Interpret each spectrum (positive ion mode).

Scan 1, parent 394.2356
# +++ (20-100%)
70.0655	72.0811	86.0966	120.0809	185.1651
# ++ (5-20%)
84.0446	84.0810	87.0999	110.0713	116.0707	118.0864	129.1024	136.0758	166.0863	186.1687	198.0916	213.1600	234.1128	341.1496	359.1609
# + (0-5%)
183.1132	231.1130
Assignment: Ion C20H32N3O5+, likely [M+H]+ of C20H31N3O5; structure open. Class: Polypeptides. Confidence 0.96. Elutes at 119 s.
Ranked candidates for C20H31N3O5 [M+H]+: Ile-Val-Tyr, CCC(C)C(N)C(=O)NC(C(=O)NC(Cc1ccc(O)cc1)C(=O)O)C(C)C (0.06); Val-Ile-Tyr, CCC(C)C(NC(=O)C(N)C(C)C)C(=O)NC(Cc1ccc(O)cc1)C(=O)O (0.05); other (0.89)
Peak assignments: 70.0655: C4H8N+; 72.0811: C4H10N+; 84.0446: C4H6NO+; 84.0810: C5H10N+; 86.0966: C5H12N+; 110.0713: C5H8N3+; 116.0707: C5H10NO2+; 118.0864: C5H12NO2+; 136.0758: C8H10NO+; 166.0863: C9H12NO2+; 183.1132: C9H15N2O2+; 185.1651: C10H21N2O+; 198.0916: C13H12NO+; 213.1600: C11H21N2O2+; 231.1130: C13H15N2O2+; 234.1128: C13H16NO3+

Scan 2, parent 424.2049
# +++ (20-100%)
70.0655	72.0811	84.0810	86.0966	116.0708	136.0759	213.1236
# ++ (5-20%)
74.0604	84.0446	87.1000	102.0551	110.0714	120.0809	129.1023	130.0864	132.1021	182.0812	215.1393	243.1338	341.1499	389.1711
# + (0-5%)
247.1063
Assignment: [M+H]+ of C20H29N3O7; a weak lead is Glu-Leu-Tyr, CC(C)CC(NC(=O)C(N)CCC(=O)O)C(=O)NC(Cc1ccc(O)cc1)C(=O)O or something close to it. Class: Polypeptides. Confidence 0.52. Elutes at 116 s.
Ranked candidates for C20H29N3O7 [M+H]+: Glu-Leu-Tyr, CC(C)CC(NC(=O)C(N)CCC(=O)O)C(=O)NC(Cc1ccc(O)cc1)C(=O)O (0.07); Leu-Glu-Tyr, CC(C)CC(N)C(=O)NC(CCC(=O)O)C(=O)NC(Cc1ccc(O)cc1)C(=O)O (0.05); Glu-Ile-Tyr, CCC(C)C(NC(=O)C(N)CCC(=O)O)C(=O)NC(Cc1ccc(O)cc1)C(=O)O (0.04); Ile-Glu-Tyr, CCC(C)C(N)C(=O)NC(CCC(=O)O)C(=O)NC(Cc1ccc(O)cc1)C(=O)O (0.03); other (0.81)
Peak assignments: 70.0655: C4H8N+; 72.0811: C4H10N+; 74.0604: C3H8NO+; 84.0446: C4H6NO+; 84.0810: C5H10N+; 86.0966: C5H12N+; 102.0551: C4H8NO2+; 110.0714: C5H8N3+; 116.0708: C5H10NO2+; 130.0864: C6H12NO2+; 132.1021: C6H14NO2+; 136.0759: C8H10NO+; 182.0812: C9H12NO3+; 213.1236: C10H17N2O3+; 215.1393: C10H19N2O3+; 243.1338: C11H19N2O4+; 341.1499: C19H21N2O4+; 389.1711: C20H25N2O6+

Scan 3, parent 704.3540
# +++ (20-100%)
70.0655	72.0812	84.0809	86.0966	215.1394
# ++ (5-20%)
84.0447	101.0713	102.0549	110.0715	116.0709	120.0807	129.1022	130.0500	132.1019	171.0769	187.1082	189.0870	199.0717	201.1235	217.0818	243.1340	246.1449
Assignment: Low-mass fragments fit 130.0500 C5H8NO3+, 116.0709 C5H10NO2+, 102.0549 C4H8NO2+, 101.0713 C4H9N2O+, 86.0966 C5H12N+, 84.0809 C5H10N+, 84.0447 C4H6NO+, 72.0812 C4H10N+, 70.0655 C4H8N+. Commonly read as 86.0966 (leucine or isoleucine immonium), 84.0809 (lysine or pipecolate immonium), 84.0447 (glutamate or glutamine fragment), though other structures fit. Elutes at 120 s.

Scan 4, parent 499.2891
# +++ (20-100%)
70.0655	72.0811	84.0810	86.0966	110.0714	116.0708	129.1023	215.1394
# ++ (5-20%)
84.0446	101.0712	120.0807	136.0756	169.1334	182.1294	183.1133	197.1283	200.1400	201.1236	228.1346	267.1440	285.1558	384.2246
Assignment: Ion C22H39N6O7+, likely [M+H]+ of C22H38N6O7; structure open. Confidence 0.80. Elutes at 118 s.
Ranked candidates for C22H38N6O7 [M+H]+: CC(C)C(NC(=O)C(N)CCC(N)=O)C(=O)NCC(=O)NC(C(=O)N1CCCC1C(=O)O)C(C)C (in silico) (0.11); other (0.89)
Peak assignments: 70.0655: C4H8N+; 72.0811: C4H10N+; 84.0446: C4H6NO+; 84.0810: C5H10N+; 86.0966: C5H12N+; 101.0712: C4H9N2O+; 110.0714: C5H8N3+; 116.0708: C5H10NO2+; 136.0756: C8H10NO+; 169.1334: C9H17N2O+; 182.1294: C9H16N3O+; 183.1133: C9H15N2O2+; 197.1283: C10H17N2O2+; 200.1400: C9H18N3O2+; 201.1236: C9H17N2O3+; 215.1394: C10H19N2O3+; 228.1346: C10H18N3O3+; 285.1558: C12H21N4O4+; 384.2246: C17H30N5O5+

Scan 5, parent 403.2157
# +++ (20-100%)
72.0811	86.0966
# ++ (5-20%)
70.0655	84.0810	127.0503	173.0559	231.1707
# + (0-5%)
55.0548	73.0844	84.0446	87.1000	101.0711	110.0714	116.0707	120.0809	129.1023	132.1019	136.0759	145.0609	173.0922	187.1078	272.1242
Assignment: Low-mass fragments fit 173.0559 C6H9N2O4+, 127.0503 C5H7N2O2+, 86.0966 C5H12N+, 84.0810 C5H10N+, 72.0811 C4H10N+, 70.0655 C4H8N+. Commonly read as 86.0966 (leucine or isoleucine immonium), though other structures fit. Elutes at 115 s.

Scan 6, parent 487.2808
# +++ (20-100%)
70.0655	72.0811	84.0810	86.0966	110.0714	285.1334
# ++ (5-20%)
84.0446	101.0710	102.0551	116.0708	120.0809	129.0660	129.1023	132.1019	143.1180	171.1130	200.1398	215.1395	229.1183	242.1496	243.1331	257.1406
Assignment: Low-mass fragments fit 129.0660 C5H9N2O2+, 116.0708 C5H10NO2+, 102.0551 C4H8NO2+, 101.0710 C4H9N2O+, 86.0966 C5H12N+, 84.0810 C5H10N+, 84.0446 C4H6NO+, 72.0811 C4H10N+, 70.0655 C4H8N+. Commonly read as 86.0966 (leucine or isoleucine immonium), 84.0810 (lysine or pipecolate immonium), 84.0446 (glutamate or glutamine fragment), though other structures fit. Elutes at 115 s.

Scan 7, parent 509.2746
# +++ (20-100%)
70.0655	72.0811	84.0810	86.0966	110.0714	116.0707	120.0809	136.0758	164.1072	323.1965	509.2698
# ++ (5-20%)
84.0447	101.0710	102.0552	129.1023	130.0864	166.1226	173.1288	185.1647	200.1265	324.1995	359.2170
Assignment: Low-mass fragments fit 116.0707 C5H10NO2+, 102.0552 C4H8NO2+, 101.0710 C4H9N2O+, 86.0966 C5H12N+, 84.0810 C5H10N+, 84.0447 C4H6NO+, 72.0811 C4H10N+, 70.0655 C4H8N+. Commonly read as 86.0966 (leucine or isoleucine immonium), 84.0810 (lysine or pipecolate immonium), 84.0447 (glutamate or glutamine fragment), though other structures fit. Elutes at 114 s.

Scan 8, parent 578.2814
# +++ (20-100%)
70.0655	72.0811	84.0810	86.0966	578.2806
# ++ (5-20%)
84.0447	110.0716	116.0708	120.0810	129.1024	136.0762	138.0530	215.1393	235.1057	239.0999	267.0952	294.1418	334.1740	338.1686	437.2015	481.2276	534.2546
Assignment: Ion C25H41N5NaO9+, likely [M+Na]+ of C25H41N5O9; structure open. Confidence 0.89. Elutes at 114 s.
Peak assignments: 70.0655: C4H8N+; 72.0811: C4H10N+; 84.0447: C4H6NO+; 84.0810: C5H10N+; 86.0966: C5H12N+; 110.0716: C5H8N3+; 116.0708: C5H10NO2+; 136.0762: C8H10NO+; 138.0530: C5H9NNaO2+; 215.1393: C10H19N2O3+; 235.1057: C10H16N2NaO3+; 578.2806: C25H41N5NaO9+ precursor

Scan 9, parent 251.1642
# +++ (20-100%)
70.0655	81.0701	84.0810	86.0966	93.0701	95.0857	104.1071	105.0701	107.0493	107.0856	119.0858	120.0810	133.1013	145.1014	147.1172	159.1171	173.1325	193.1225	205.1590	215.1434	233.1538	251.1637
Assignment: Precursor loses H2O to 233.1538, 2 H2O to 215.1434, CH2O2 to 205.1590. Low-mass fragments fit 173.1325 C13H17+, 159.1171 C12H15+, 147.1172 C11H15+, 145.1014 C11H13+, 133.1013 C10H13+, 119.0858 C9H11+, 107.0856 C8H11+, 105.0701 C8H9+, 104.1071 C5H14NO+, 95.0857 C7H11+, 93.0701 C7H9+, 86.0966 C5H12N+, 84.0810 C5H10N+, 81.0701 C6H9+, 70.0655 C4H8N+. Commonly read as 104.1071 (choline), 86.0966 (leucine or isoleucine immonium), 84.0810 (lysine or pipecolate immonium), though other structures fit. Elutes at 122 s.

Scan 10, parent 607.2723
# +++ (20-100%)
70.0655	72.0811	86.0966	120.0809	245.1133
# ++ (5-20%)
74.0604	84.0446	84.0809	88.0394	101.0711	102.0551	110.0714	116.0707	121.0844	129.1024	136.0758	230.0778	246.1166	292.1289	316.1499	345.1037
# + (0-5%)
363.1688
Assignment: Low-mass fragments fit 116.0707 C5H10NO2+, 102.0551 C4H8NO2+, 101.0711 C4H9N2O+, 88.0394 C3H6NO2+, 86.0966 C5H12N+, 84.0809 C5H10N+, 84.0446 C4H6NO+, 74.0604 C3H8NO+, 72.0811 C4H10N+, 70.0655 C4H8N+. Commonly read as 86.0966 (leucine or isoleucine immonium), 84.0809 (lysine or pipecolate immonium), 70.0655 (proline immonium), though other structures fit. Elutes at 116 s.

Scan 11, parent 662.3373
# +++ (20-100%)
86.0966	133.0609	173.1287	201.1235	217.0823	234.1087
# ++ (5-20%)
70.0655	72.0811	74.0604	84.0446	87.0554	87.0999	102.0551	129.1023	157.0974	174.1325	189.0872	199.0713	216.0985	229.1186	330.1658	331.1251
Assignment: Ion C27H48N7O12+, likely [M+H]+ of C27H47N7O12; structure open. Confidence 0.88. Elutes at 116 s.
Peak assignments: 70.0655: C4H8N+; 72.0811: C4H10N+; 74.0604: C3H8NO+; 84.0446: C4H6NO+; 86.0966: C5H12N+; 87.0554: C3H7N2O+; 102.0551: C4H8NO2+; 133.0609: C4H9N2O3+; 157.0974: C7H13N2O2+; 173.1287: C8H17N2O2+; 189.0872: C7H13N2O4+; 199.0713: C8H11N2O4+; 201.1235: C9H17N2O3+

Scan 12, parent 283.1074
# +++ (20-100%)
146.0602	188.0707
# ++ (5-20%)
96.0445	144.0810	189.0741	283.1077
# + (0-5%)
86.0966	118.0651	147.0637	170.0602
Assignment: Composition C16H15N2O3+; not identified further. A better scan would help confirm this. Confidence 0.91. Elutes at 118 s.
Ranked candidates for C16H15N2O3 [M]+: O=C(O)C(Cc1c[nH]c2ccccc12)[n+]1cccc(O)c1 (in silico) (0.18); other (0.82)
Peak assignments: 96.0445: C5H6NO+; 118.0651: C8H8N+; 144.0810: C10H10N+; 146.0602: C9H8NO+; 188.0707: C11H10NO2+; 283.1077: C16H15N2O3+ precursor

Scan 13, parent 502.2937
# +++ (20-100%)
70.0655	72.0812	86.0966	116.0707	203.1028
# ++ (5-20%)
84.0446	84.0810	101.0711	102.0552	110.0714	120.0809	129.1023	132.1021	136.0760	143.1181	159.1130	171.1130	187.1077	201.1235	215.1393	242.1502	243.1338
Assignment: Low-mass fragments fit 143.1181 C7H15N2O+, 136.0760 C8H10NO+, 132.1021 C6H14NO2+, 116.0707 C5H10NO2+, 102.0552 C4H8NO2+, 101.0711 C4H9N2O+, 86.0966 C5H12N+, 84.0810 C5H10N+, 84.0446 C4H6NO+, 72.0812 C4H10N+, 70.0655 C4H8N+. Commonly read as 86.0966 (leucine or isoleucine immonium), 84.0810 (lysine or pipecolate immonium), 70.0655 (proline immonium), though other structures fit. Elutes at 120 s.

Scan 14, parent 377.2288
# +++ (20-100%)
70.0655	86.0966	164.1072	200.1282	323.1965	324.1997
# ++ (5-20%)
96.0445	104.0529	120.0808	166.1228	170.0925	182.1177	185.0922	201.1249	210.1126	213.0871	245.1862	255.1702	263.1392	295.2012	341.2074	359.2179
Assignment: Ion C17H33N2O7+, likely [M+H]+ of C17H32N2O7; structure open. Confidence 0.88. Elutes at 119 s.
Peak assignments: 70.0655: C4H8N+; 86.0966: C5H12N+; 96.0445: C5H6NO+; 164.1072: C10H14NO+; 166.1228: C10H16NO+; 182.1177: C10H16NO2+; 185.0922: C8H13N2O3+; 200.1282: C10H18NO3+; 245.1862: C12H25N2O3+; 255.1702: C13H23N2O3+; 263.1392: C14H19N2O3+; 295.2012: C16H27N2O3+; 323.1965: C17H27N2O4+; 341.2074: C17H29N2O5+; 359.2179: C17H31N2O6+

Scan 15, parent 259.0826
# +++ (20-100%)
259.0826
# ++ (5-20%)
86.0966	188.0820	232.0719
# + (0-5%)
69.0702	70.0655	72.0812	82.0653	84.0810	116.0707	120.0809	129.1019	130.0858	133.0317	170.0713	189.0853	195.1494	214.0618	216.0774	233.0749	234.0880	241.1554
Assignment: Ion C12H11N4O3+, likely [M+H]+ of C12H10N4O3; structure open. Class: Pteridines and derivatives. Confidence 0.84. Elutes at 119 s.
Ranked candidates for C12H10N4O3 [M+H]+: 11-hydroxylumichrome, Cc1cc2nc3[nH]c(=O)[nH]c(=O)c3nc2cc1CO (0.17); 8-methoxy-7-methyl-1H-benzo[g]pteridine-2,4-dione, COc1cc2nc3[nH]c(=O)[nH]c(=O)c3nc2cc1C (0.04); 8-(hydroxymethyl)-7-methyl-1H-benzo[g]pteridine-2,4-dione, Cc1cc2nc3c(=O)[nH]c(=O)nc-3[nH]c2cc1CO (in silico) (0.03); other (0.76)
Peak assignments: 170.0713: C10H8N3+; 188.0820: C10H10N3O+; 214.0618: C11H8N3O2+; 216.0774: C11H10N3O2+; 232.0719: C11H10N3O3+; 259.0826: C12H11N4O3+ precursor

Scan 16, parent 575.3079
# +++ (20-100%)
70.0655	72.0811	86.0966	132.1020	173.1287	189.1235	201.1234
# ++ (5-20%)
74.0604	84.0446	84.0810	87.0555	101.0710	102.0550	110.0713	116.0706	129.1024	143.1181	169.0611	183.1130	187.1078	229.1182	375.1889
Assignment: Low-mass fragments fit 169.0611 C7H9N2O3+, 116.0706 C5H10NO2+, 110.0713 C5H8N3+, 102.0550 C4H8NO2+, 101.0710 C4H9N2O+, 87.0555 C3H7N2O+, 86.0966 C5H12N+, 84.0810 C5H10N+, 84.0446 C4H6NO+, 74.0604 C3H8NO+, 72.0811 C4H10N+, 70.0655 C4H8N+. Commonly read as 86.0966 (leucine or isoleucine immonium), 84.0810 (lysine or pipecolate immonium), 70.0655 (proline immonium), though other structures fit. Elutes at 115 s.

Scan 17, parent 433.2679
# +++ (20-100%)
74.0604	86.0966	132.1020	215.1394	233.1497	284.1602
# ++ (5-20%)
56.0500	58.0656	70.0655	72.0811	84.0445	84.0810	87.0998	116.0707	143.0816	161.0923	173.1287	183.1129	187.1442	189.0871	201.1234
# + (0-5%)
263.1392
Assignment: Ion C19H37N4O7+, likely [M+H]+ of C19H36N4O7; structure open. Confidence 0.80. Elutes at 120 s.
Peak assignments: 56.0500: C3H6N+; 58.0656: C3H8N+; 70.0655: C4H8N+; 72.0811: C4H10N+; 74.0604: C3H8NO+; 84.0445: C4H6NO+; 84.0810: C5H10N+; 86.0966: C5H12N+; 116.0707: C5H10NO2+; 132.1020: C6H14NO2+; 143.0816: C6H11N2O2+; 161.0923: C6H13N2O3+; 173.1287: C8H17N2O2+; 183.1129: C9H15N2O2+; 187.1442: C9H19N2O2+; 189.0871: C7H13N2O4+; 201.1234: C9H17N2O3+; 215.1394: C10H19N2O3+; 233.1497: C10H21N2O4+; 284.1602: C13H22N3O4+

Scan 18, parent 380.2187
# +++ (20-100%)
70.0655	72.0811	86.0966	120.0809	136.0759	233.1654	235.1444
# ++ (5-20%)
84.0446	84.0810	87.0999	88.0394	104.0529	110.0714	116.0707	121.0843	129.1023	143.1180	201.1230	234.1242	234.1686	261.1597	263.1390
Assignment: [M+H]+ of C19H29N3O5; a weak lead is Leu-Phe-Thr, CC(C)CC(N)C(=O)NC(Cc1ccccc1)C(=O)NC(C(=O)O)C(C)O or something close to it. Confidence 0.52. Elutes at 118 s.
Ranked candidates for C19H29N3O5 [M+H]+: Ile-Phe-Thr, CCC(C)C(N)C(=O)NC(Cc1ccccc1)C(=O)NC(C(=O)O)C(C)O (0.11); Leu-Phe-Thr, CC(C)CC(N)C(=O)NC(Cc1ccccc1)C(=O)NC(C(=O)O)C(C)O (0.10); other (0.79)
Peak assignments: 70.0655: C4H8N+; 72.0811: C4H10N+; 84.0446: C4H6NO+; 84.0810: C5H10N+; 86.0966: C5H12N+; 88.0394: C3H6NO2+; 110.0714: C5H8N3+; 116.0707: C5H10NO2+; 136.0759: C8H10NO+; 143.1180: C7H15N2O+; 201.1230: C9H17N2O3+; 233.1654: C14H21N2O+; 234.1242: C12H16N3O2+; 235.1444: C13H19N2O2+; 261.1597: C15H21N2O2+; 263.1390: C14H19N2O3+

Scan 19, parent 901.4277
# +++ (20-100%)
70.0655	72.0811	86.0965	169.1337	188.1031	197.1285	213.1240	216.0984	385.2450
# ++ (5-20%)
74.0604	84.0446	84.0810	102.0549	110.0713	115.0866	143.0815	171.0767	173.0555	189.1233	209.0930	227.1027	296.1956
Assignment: Tentative composition C37H61N10O16+. Confidence 0.57. Elutes at 115 s.
Peak assignments: 70.0655: C4H8N+; 72.0811: C4H10N+; 74.0604: C3H8NO+; 84.0446: C4H6NO+; 84.0810: C5H10N+; 86.0965: C5H12N+; 102.0549: C4H8NO2+; 110.0713: C5H8N3+; 115.0866: C5H11N2O+; 143.0815: C6H11N2O2+; 169.1337: C9H17N2O+; 171.0767: C7H11N2O3+; 173.0555: C6H9N2O4+; 188.1031: C7H14N3O3+; 189.1233: C8H17N2O3+; 197.1285: C10H17N2O2+; 209.0930: C10H13N2O3+; 213.1240: C10H17N2O3+; 227.1027: C10H15N2O4+

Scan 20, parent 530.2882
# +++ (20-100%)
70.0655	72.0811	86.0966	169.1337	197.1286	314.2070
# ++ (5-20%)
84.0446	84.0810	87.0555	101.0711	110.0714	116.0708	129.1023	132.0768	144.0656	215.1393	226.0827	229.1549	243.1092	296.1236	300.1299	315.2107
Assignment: Low-mass fragments fit 144.0656 C6H10NO3+, 116.0708 C5H10NO2+, 101.0711 C4H9N2O+, 87.0555 C3H7N2O+, 86.0966 C5H12N+, 84.0810 C5H10N+, 84.0446 C4H6NO+, 72.0811 C4H10N+, 70.0655 C4H8N+. Commonly read as 86.0966 (leucine or isoleucine immonium), 70.0655 (proline immonium), though other structures fit. Elutes at 115 s.

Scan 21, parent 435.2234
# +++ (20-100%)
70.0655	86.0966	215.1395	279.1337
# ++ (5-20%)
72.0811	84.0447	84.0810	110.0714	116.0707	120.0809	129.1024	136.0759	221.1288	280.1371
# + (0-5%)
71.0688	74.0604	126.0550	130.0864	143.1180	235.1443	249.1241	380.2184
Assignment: Tentative composition C19H32N4NaO6+. This ion alone may not settle the call. Confidence 0.60. Elutes at 117 s.
Peak assignments: 70.0655: C4H8N+; 72.0811: C4H10N+; 74.0604: C3H8NO+; 84.0447: C4H6NO+; 84.0810: C5H10N+; 86.0966: C5H12N+; 110.0714: C5H8N3+; 116.0707: C5H10NO2+; 136.0759: C8H10NO+; 215.1395: C10H19N2O3+; 221.1288: C12H17N2O2+; 235.1443: C13H19N2O2+; 279.1337: C14H19N2O4+; 380.2184: C19H30N3O5+

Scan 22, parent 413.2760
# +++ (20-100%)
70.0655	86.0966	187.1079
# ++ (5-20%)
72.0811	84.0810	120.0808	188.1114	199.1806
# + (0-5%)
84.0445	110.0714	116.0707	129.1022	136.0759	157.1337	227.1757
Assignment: [M+H]+ of C20H36N4O5; a weak lead is CCC(C)C(NC(=O)C(N)CC(C)C)C(=O)N1CCCC1C(=O)NC(C)C(=O)O or something close to it. Class: Polypeptides. Confidence 0.52. Elutes at 119 s.
Ranked candidates for C20H36N4O5 [M+H]+: CCC(C)C(NC(=O)C(N)CC(C)C)C(=O)N1CCCC1C(=O)NC(C)C(=O)O (0.18); CCC(C)C(N)C(=O)NC(C(=O)N1CCCC1C(=O)NC(C)C(=O)O)C(C)CC (in silico) (0.06); other (0.76)
Peak assignments: 70.0655: C4H8N+; 72.0811: C4H10N+; 84.0810: C5H10N+; 86.0966: C5H12N+; 110.0714: C5H8N3+; 187.1079: C8H15N2O3+; 199.1806: C11H23N2O+

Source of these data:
Species: Mus musculus
Instrument: QExactive
Preparation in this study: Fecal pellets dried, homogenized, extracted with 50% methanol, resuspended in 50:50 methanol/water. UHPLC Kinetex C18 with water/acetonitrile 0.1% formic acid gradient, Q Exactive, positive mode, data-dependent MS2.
Strain: DBA/2J
Material: feces
Time: 2 weeks
Project: Mouse Paroxetine administration
MassIVE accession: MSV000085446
